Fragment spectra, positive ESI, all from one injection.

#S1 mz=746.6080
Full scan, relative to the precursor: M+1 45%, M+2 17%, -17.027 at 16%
81.070 0.10 <C6H9+>
89.060 0.09
95.086 0.07 <C7H11+>
109.101 0.09 <C8H13+>
133.086 0.08
135.117 0.07 <C10H15+>
197.058 0.07
197.081 1.00 <C10H13O4+ from *Cc1c(C)c(O)c(OC)c(OC)c1O>
197.103 0.06
605.581 0.10
Which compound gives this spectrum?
[M+NH4]+ of C49H76O4, probably ubiquinol-8, COc1c(O)c(C)c(CC=C(C)CCC=C(C)CCC=C(C)CCC=C(C)CCC=C(C)CCC=C(C)CCC=C(C)CCC=C(C)C)c(O)c1OC. It comes off at 1024 s. Energy setting: 30.
Chance of each structure for C49H76O4 [M+NH4]+: ubiquinol-8, COc1c(O)c(C)c(CC=C(C)CCC=C(C)CCC=C(C)CCC=C(C)CCC=C(C)CCC=C(C)CCC=C(C)CCC=C(C)C)c(O)c1OC 71%; not listed 29%

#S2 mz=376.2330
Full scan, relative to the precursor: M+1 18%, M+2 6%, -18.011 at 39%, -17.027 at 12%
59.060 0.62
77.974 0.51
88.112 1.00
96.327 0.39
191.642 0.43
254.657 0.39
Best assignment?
Best ion formula, uncertain: C18H34NO7+. This scan alone may not settle the call. Some main peaks are unassigned, so the spectrum may be mixed. It comes off at 1024 s. Energy setting: 30.

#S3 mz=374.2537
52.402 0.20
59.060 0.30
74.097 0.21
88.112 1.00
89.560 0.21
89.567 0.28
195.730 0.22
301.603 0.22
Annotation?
Best ion formula, uncertain: C19H36NO6+. This scan alone may not settle the call. Some main peaks are unassigned, so the spectrum may be mixed. The spectrum may be mixed. It comes off at 1024 s. Energy setting: 30.

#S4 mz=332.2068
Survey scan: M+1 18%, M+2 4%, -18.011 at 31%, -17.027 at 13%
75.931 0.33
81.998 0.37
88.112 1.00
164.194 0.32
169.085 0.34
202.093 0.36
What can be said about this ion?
Best ion formula, uncertain: C16H30NO6+. This scan alone may not settle the call. Some main peaks are unassigned, so the spectrum may be mixed. It comes off at 1024 s. Energy setting: 30.

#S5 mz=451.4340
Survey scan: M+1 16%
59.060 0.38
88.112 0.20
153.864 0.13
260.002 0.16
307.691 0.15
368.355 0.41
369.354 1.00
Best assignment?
Best ion formula, uncertain: C29H56NO2+. What was isolated is the M+1 isotope of that ion. It comes off at 1024 s. Energy setting: 30.

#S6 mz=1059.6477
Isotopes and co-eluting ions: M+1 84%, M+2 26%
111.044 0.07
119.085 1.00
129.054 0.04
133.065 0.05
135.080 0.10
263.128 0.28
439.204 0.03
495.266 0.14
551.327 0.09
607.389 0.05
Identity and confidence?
Fragments with one fitting formula: 135.080 C9H11O+, 119.085 C9H11+, 111.044 C6H7O2+. It comes off at 1024 s. Energy setting: 30.

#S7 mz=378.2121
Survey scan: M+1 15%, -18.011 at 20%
59.060 0.88
77.026 0.69
88.112 0.86
97.065 0.79 <C6H9O+>
99.044 1.00 <C5H7O2+>
112.926 0.64
Identity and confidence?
The ion is C17H32NO8+. This scan alone may not settle the call. It comes off at 1025 s. Energy setting: 30.

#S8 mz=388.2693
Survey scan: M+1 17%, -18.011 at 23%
59.060 0.14
59.621 0.11
60.258 0.12
67.202 0.12
88.112 1.00 <C5H14N+>
102.128 0.16 <C6H16N+>
144.601 0.12
Which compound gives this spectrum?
Best ion formula, uncertain: C20H38NO6+. This ion alone may not settle the call. It comes off at 1025 s. Energy setting: 30.

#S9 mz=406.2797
59.060 0.23
88.112 1.00 <C5H14N+>
150.015 0.20
182.869 0.23
196.152 0.26
What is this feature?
Best ion formula, uncertain: C20H40NO7+. This scan alone may not settle the call. The spectrum may be mixed. It comes off at 1025 s. Energy setting: 30.

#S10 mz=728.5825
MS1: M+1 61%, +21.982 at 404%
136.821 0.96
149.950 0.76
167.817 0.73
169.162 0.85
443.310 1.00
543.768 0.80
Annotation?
The ion is C45H78NO6+. This scan alone may not settle the call. Some main peaks are unassigned, so the spectrum may be mixed. It comes off at 1026 s. Energy setting: 30.

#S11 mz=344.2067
74.096 0.23 <C4H12N+>
88.112 1.00 <C5H14N+>
121.102 0.20
129.111 0.22
What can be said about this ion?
Best ion formula, uncertain: C17H30NO6+. This ion alone may not settle the call. The spectrum may be mixed. It comes off at 1026 s. Energy setting: 30.

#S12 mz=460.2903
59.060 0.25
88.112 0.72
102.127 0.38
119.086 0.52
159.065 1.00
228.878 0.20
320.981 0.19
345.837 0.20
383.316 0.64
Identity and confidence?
Fragments with one fitting formula: 159.065 C7H11O4+, 119.086 C9H11+, 102.127 C6H16N+, 88.112 C5H14N+, 59.060 C2H7N2+. The spectrum may be mixed. It comes off at 1026 s. Energy setting: 30.

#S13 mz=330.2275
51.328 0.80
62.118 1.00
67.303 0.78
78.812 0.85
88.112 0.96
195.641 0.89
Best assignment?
Best ion formula, uncertain: C17H32NO5+. This scan alone may not settle the call. Some main peaks are unassigned, so the spectrum may be mixed. The spectrum may be mixed. It comes off at 1026 s. Energy setting: 30.

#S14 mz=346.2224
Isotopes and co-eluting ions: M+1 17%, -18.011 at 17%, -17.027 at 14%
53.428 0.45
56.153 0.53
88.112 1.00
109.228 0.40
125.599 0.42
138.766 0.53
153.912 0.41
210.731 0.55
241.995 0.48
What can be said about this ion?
Best ion formula, uncertain: C17H32NO6+. This scan alone may not settle the call. Some main peaks are unassigned, so the spectrum may be mixed. It comes off at 1027 s. Energy setting: 30.

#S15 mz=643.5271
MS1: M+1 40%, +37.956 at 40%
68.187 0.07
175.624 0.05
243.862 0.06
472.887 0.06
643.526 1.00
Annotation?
Best ion formula, uncertain: C39H72NaO5+. This scan alone may not settle the call. It comes off at 1027 s. Energy setting: 30.

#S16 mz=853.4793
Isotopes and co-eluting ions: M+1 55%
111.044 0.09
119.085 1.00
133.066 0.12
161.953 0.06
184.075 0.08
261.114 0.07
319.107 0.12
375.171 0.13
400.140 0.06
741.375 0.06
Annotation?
Fragments with one fitting formula: 119.085 C9H11+, 111.044 C6H7O2+. It comes off at 1027 s. Energy setting: 30.

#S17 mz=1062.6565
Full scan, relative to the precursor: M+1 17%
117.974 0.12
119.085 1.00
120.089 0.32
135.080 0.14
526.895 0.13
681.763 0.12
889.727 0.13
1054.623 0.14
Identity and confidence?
Fragments with one fitting formula: 135.080 C9H11O+, 119.085 C9H11+. It comes off at 1027 s. Energy setting: 30.

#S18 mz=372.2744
59.060 0.20
74.096 0.26 <C4H12N+>
88.112 1.00 <C5H14N+>
102.128 0.21 <C6H16N+>
114.882 0.18
155.087 0.17
340.140 0.17
What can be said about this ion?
Best ion formula, uncertain: C20H38NO5+. This scan alone may not settle the call. The spectrum may be mixed. It comes off at 1027 s. Energy setting: 30.

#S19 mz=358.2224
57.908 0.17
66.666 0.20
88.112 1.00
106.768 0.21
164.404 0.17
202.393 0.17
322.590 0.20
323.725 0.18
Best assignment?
Best ion formula, uncertain: C18H32NO6+. This ion alone may not settle the call. Some main peaks are unassigned, so the spectrum may be mixed. The spectrum may be mixed. It comes off at 1027 s. Energy setting: 30.

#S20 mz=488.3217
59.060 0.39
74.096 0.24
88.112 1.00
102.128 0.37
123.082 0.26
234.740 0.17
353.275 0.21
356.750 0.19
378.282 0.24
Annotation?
Fragments with one fitting formula: 102.128 C6H16N+, 88.112 C5H14N+, 74.096 C4H12N+, 59.060 C2H7N2+. The spectrum may be mixed. It comes off at 1027 s. Energy setting: 30.

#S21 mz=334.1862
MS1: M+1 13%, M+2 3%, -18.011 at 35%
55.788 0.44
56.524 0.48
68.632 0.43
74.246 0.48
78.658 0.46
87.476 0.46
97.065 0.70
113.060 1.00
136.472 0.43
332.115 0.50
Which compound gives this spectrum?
The ion is C15H28NO7+. This scan alone may not settle the call. Some main peaks are unassigned, so the spectrum may be mixed. It comes off at 1028 s. Energy setting: 30.

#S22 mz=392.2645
57.070 0.10 <C4H9+>
71.085 0.15 <C5H11+>
88.112 0.19 <C5H14N+>
99.044 0.04 <C5H7O2+>
101.060 0.04
115.075 0.03
149.023 1.00 <C8H5O3+>
150.026 0.41
167.034 0.18 <C8H7O4+>
168.037 0.03
What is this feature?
Best ion formula, uncertain: C19H38NO7+. This ion alone may not settle the call. The spectrum may be mixed. It comes off at 1028 s. Energy setting: 30.

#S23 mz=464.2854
59.060 0.17
74.096 1.00 <C4H12N+>
88.112 0.36 <C5H14N+>
102.127 0.25 <C6H16N+>
385.844 0.11
426.985 0.12
445.128 0.13
What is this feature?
Best ion formula, uncertain: C22H42NO9+. This ion alone may not settle the call. The spectrum may be mixed. It comes off at 1028 s. Energy setting: 30.

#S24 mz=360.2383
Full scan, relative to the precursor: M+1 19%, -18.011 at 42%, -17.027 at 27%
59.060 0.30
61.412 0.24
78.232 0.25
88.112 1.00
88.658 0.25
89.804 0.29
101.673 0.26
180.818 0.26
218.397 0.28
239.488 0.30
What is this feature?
Best ion formula, uncertain: C18H34NO6+. This ion alone may not settle the call. Some main peaks are unassigned, so the spectrum may be mixed. It comes off at 1028 s. Energy setting: 30.

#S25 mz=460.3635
59.060 0.54
88.112 0.87
93.059 0.22
102.127 0.60
119.086 0.69 <C9H11+>
135.080 0.29 <C9H11O+>
159.066 1.00 <C7H11O4+>
238.945 0.20
238.978 0.23
383.315 0.55 <C23H43O4+ loss of C2H7NO2>
Which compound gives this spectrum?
Best ion formula, uncertain: C25H50NO6+. The spectrum may be mixed. It comes off at 1028 s. Energy setting: 30.

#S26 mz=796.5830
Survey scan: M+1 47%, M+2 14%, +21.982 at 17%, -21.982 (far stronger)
120.966 0.07
164.008 0.19 <C2H8NNaO4P+>
238.253 0.15 <C16H32N+>
250.253 1.00 <C17H32N+>
268.262 0.08 <C17H34NO+>
616.604 0.18
618.615 0.08 <C39H81NNaO2+ loss of C4H3O6P>
633.582 0.10 <C41H77O4+ loss of C2H7NNaO4P>
655.561 0.12 <C41H76NaO4+ loss of C2H8NO4P>
753.542 0.05
Identity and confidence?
Probably PE 38:1, C43H84NO8P, as [M+Na]+. This ion alone may not settle the call. It comes off at 1029 s. Energy setting: 30.

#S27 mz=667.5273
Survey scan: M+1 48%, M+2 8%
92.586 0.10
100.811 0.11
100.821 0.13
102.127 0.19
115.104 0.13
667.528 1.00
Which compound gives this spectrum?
The ion is C41H72NaO5+. This ion alone may not settle the call. It comes off at 1029 s. Energy setting: 30.

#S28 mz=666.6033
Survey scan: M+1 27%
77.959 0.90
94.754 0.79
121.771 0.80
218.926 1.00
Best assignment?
Best ion formula, uncertain: C41H80NO5+. This scan alone may not settle the call. Some main peaks are unassigned, so the spectrum may be mixed. It comes off at 1029 s. Energy setting: 30.

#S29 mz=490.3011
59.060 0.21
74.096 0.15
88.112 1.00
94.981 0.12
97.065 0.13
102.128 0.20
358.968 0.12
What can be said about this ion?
Fragments with one fitting formula: 102.128 C6H16N+, 97.065 C6H9O+, 88.112 C5H14N+, 74.096 C4H12N+, 59.060 C2H7N2+. The spectrum may be mixed. It comes off at 1029 s. Energy setting: 30.

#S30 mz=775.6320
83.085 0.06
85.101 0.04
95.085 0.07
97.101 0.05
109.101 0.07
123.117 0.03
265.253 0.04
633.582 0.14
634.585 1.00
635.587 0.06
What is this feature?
Best ion formula, uncertain: C43H88N2O7P+. The spectrum may be mixed. It comes off at 1029 s. Energy setting: 30.

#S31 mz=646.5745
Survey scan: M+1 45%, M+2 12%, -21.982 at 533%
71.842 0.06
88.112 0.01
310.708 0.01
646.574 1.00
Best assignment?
The ion is C39H77NNaO4+. This ion alone may not settle the call. It comes off at 1030 s. Energy setting: 30.

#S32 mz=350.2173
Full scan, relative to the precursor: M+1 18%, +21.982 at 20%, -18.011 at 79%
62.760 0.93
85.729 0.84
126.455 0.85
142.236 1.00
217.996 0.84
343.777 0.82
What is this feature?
Best ion formula, uncertain: C16H32NO7+. This ion alone may not settle the call. Some main peaks are unassigned, so the spectrum may be mixed. It comes off at 1030 s. Energy setting: 30.

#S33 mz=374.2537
59.060 0.31
68.672 0.27
74.096 0.53 <C4H12N+>
81.249 0.29
88.112 1.00 <C5H14N+>
114.310 0.29
159.552 0.33
Which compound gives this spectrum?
Best ion formula, uncertain: C19H36NO6+. This scan alone may not settle the call. The spectrum may be mixed. It comes off at 1030 s. Energy setting: 30.

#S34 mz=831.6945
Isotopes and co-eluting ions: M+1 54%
184.073 1.00 <C5H15NO4P+>
What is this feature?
Likely formula C47H95N2O7P ([M+H]+, ion C47H96N2O7P+). It comes off at 1030 s. Energy setting: 30.

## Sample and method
Species: Caenorhabditis elegans
Mass spectrometer: Thermo Orbitrap ID-X Tribrid
Study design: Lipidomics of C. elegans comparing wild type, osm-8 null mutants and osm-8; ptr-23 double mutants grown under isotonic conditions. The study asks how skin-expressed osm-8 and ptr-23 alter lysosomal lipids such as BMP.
Genotype: osm-8(dr170) mutant
Method: positive mode lipidomics, C18
Material: whole worms (day 1 adults)
Time: day 1 adult
Medium: NGM plates with OP50, 51 mM NaCl
Study: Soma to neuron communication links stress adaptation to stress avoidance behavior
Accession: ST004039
